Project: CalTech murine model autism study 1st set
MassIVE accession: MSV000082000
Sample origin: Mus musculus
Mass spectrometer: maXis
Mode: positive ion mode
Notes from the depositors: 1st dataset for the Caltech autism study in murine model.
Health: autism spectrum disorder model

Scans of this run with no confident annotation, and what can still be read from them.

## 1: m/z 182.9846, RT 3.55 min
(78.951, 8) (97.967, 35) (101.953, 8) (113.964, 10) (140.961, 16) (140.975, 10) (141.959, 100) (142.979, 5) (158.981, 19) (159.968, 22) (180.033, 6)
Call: Likely inorganic or metal-containing ion.

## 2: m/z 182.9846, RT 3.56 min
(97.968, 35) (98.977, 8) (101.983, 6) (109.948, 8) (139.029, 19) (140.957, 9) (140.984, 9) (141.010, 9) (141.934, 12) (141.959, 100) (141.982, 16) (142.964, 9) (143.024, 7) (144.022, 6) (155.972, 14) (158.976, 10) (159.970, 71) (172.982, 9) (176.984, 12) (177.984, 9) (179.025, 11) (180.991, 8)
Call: Likely inorganic or metal-containing ion. A better scan would help confirm this.

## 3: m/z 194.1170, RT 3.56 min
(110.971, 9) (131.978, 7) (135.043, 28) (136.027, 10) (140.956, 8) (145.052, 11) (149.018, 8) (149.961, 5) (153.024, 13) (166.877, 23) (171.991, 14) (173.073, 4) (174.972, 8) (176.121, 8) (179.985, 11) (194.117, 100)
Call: Best ion formula, uncertain: C11H16NO2+.

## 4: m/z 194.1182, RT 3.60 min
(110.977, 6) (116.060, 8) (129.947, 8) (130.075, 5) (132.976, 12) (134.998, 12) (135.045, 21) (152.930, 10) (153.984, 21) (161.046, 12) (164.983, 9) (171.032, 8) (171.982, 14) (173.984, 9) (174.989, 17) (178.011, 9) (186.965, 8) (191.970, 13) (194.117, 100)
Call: Best ion formula, uncertain: C11H16NO2+. A better scan would help confirm this.

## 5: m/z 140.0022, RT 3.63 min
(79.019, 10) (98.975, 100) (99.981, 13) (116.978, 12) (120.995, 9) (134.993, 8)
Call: Best ion formula, uncertain: C2H6NO4S+.
Fragment ions: 98.975 = H3O4S+ (loss of C2H3N)

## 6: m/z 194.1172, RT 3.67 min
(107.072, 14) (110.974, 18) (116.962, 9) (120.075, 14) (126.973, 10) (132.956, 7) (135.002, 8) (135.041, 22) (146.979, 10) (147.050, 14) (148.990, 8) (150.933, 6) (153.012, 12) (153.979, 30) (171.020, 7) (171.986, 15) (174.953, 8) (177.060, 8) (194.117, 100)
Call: Likely formula C11H15NO2 ([M+H]+, ion C11H16NO2+). Some main peaks are unassigned, so the spectrum may be mixed.

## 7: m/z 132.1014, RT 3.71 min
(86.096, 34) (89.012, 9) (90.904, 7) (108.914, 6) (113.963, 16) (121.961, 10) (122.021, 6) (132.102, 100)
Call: Ion formula C6H14NO2+; adduct and structure open. A better scan would help confirm this.

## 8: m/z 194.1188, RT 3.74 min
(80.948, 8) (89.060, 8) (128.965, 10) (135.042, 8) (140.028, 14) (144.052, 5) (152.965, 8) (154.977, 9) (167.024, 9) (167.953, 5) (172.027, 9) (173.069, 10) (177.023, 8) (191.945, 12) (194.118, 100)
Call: Best ion formula, uncertain: C11H16NO2+. A better scan would help confirm this.

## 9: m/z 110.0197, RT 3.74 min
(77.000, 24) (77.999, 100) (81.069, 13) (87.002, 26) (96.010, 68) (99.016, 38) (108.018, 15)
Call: Probably not a sample metabolite as such: magnesium adduct ion, MgC2H7O2Na+. A better scan would help confirm this.

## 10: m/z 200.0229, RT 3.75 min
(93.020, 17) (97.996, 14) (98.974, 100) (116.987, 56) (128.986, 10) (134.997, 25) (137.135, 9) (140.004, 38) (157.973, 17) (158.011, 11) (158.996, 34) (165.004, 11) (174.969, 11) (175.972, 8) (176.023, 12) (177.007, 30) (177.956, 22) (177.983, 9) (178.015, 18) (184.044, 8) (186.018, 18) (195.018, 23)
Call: Probably not a sample metabolite as such: iron adduct ion, FeC4H13N2O2Na+.

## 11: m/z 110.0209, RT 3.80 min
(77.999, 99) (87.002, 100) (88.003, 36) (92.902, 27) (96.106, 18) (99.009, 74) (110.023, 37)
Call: Probably not a sample metabolite as such: magnesium adduct ion, MgC2H4N3O+. A better scan would help confirm this.

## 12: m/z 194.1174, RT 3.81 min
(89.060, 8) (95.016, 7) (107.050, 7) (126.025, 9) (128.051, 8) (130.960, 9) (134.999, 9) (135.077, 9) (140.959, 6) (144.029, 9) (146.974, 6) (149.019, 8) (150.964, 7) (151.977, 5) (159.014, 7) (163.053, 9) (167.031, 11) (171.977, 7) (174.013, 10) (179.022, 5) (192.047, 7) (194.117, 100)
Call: Best ion formula, uncertain: C11H16NO2+.

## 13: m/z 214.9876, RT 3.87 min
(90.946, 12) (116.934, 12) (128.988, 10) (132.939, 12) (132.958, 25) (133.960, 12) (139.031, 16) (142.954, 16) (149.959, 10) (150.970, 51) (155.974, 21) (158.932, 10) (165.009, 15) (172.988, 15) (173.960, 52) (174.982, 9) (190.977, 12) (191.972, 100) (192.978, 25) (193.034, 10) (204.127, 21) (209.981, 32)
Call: Likely inorganic or metal-containing ion.

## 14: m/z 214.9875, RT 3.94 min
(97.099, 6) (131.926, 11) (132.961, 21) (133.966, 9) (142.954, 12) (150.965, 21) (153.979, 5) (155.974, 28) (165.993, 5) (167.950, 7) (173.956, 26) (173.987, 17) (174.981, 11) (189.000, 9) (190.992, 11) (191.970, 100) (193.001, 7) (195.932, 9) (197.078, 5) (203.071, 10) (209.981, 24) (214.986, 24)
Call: Likely inorganic or metal-containing ion.

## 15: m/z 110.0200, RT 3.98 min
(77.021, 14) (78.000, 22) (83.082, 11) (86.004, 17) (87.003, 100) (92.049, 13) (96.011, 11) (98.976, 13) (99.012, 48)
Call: Probably not a sample metabolite as such: magnesium adduct ion, MgC2H4N3O+. A better scan would help confirm this.

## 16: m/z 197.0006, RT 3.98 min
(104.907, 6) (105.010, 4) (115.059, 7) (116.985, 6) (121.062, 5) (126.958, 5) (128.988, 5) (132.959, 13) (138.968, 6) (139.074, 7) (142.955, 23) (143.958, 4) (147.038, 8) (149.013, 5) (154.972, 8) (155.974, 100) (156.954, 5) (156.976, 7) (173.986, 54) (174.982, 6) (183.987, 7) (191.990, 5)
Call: Likely inorganic or metal-containing ion.

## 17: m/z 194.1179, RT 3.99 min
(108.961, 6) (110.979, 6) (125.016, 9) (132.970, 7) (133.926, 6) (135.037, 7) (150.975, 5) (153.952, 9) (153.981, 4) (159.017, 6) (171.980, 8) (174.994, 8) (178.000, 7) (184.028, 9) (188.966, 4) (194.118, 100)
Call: Best ion formula, uncertain: C11H16NO2+. A better scan would help confirm this.

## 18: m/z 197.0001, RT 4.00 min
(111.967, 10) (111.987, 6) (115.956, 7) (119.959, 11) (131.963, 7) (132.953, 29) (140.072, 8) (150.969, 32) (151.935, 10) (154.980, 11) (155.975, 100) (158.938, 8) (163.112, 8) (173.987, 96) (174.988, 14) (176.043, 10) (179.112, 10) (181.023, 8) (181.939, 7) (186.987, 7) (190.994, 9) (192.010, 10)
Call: Likely inorganic or metal-containing ion.

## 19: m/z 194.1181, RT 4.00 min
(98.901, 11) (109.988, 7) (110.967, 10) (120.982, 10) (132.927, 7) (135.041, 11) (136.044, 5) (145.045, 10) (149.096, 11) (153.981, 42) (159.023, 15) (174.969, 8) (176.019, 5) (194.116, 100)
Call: Best ion formula, uncertain: C11H16NO2+. A better scan would help confirm this.

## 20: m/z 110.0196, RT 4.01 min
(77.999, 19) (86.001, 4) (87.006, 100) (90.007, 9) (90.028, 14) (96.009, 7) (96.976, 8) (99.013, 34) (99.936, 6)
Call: Probably not a sample metabolite as such: magnesium adduct ion, MgC2H7O2Na+. A better scan would help confirm this.

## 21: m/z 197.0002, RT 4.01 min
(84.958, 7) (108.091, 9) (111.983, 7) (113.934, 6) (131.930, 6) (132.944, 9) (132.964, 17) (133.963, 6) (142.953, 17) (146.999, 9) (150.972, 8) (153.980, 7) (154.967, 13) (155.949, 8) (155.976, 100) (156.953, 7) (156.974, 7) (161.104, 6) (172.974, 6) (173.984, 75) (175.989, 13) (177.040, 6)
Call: Likely inorganic or metal-containing ion.

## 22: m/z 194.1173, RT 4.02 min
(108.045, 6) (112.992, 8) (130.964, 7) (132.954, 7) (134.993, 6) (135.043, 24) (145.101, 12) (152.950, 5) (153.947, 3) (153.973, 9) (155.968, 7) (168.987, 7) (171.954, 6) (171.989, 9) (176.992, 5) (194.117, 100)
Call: Likely formula C11H15NO2 ([M+H]+, ion C11H16NO2+).
